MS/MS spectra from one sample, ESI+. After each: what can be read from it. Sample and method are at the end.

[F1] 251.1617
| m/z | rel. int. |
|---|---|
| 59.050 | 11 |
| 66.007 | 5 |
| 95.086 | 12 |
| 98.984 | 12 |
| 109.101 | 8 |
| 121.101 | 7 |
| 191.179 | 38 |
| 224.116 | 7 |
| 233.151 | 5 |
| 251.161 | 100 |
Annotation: Ion C13H24NaO3+, likely [M+Na]+ of C13H24O3; structure open. RT = 371 s

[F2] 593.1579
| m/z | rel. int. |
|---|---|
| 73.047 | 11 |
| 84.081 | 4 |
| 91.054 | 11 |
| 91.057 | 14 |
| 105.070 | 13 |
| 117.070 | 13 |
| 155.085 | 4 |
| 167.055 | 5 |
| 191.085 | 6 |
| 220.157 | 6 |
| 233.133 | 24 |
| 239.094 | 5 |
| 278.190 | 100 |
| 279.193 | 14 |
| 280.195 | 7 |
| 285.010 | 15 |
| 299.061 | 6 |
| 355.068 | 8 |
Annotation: Unknown. RT = 349 s

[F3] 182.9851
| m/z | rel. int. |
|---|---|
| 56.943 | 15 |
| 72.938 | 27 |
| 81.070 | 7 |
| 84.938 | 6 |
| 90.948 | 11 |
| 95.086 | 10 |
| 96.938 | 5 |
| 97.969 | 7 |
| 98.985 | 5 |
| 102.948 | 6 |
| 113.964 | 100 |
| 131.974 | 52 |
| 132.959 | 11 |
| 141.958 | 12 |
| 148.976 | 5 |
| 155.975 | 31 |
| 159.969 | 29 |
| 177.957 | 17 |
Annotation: Reads as inorganic or metal-containing ion. RT = 330 s

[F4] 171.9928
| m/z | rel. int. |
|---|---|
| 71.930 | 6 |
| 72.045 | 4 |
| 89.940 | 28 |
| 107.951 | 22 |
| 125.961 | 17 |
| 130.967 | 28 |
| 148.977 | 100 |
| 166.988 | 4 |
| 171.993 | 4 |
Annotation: Reads as inorganic or metal-containing ion. RT = 331 s

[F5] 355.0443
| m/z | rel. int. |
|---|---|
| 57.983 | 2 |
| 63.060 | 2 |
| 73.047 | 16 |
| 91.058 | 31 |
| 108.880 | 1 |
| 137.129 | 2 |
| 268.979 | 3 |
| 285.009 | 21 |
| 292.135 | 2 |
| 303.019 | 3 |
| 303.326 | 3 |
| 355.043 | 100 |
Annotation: Reads as siloxane background ion. RT = 332 s

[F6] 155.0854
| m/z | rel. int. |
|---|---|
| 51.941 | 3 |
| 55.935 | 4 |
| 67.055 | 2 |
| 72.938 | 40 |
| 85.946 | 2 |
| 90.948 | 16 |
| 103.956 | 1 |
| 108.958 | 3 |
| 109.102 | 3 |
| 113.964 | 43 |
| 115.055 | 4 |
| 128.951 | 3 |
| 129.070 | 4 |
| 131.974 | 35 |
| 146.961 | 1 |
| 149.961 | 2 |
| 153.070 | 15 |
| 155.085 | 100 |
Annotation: Ion formula C12H11+; adduct and structure open. May be an in-source fragment. Much of the strong signal is not assigned to this ion. RT = 351 s

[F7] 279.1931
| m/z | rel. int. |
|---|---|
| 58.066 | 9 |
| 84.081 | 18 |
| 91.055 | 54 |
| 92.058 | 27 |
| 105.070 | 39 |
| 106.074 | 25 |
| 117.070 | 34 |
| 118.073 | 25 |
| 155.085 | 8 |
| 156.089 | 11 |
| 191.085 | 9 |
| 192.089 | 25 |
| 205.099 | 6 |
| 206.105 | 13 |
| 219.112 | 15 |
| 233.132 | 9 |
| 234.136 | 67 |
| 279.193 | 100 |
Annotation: Mass differences fit C2H7N to 234.136. RT = 349 s

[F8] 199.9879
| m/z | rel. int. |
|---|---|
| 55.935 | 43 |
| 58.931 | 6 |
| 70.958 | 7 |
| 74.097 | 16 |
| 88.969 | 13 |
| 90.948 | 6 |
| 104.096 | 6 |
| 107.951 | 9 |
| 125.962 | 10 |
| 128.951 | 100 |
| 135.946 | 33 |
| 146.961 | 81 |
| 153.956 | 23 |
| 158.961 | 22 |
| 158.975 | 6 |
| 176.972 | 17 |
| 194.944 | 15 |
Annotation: Reads as inorganic or metal-containing ion. RT = 346 s

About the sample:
MS platform: Q Exactive HF
Preparation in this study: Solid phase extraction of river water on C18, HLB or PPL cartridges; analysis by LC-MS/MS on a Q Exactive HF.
This injection: run type: pooled QC
Title: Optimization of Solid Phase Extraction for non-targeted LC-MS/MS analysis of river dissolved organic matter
